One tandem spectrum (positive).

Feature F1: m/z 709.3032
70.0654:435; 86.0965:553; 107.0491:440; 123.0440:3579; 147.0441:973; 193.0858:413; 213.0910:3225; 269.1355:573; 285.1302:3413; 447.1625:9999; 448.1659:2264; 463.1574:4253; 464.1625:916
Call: Tentative formulas, best first: C30H49N2O17+ 0.09. Small ions: 86.0965 C5H12N+. Elutes at 159 s.

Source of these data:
Source: Mus musculus
Mass spectrometer: Q Exactive
Preparation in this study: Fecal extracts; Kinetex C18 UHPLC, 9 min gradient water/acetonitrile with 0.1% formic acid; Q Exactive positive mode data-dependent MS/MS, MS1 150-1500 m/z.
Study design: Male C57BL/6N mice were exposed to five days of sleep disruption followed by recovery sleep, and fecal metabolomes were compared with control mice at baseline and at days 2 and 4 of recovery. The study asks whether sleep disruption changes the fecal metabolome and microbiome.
Material: feces
Method: C18 UHPLC, Q Exactive, positive mode
Strain: C57BL/6N
Study: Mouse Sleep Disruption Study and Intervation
Tags: Sleep Disruption
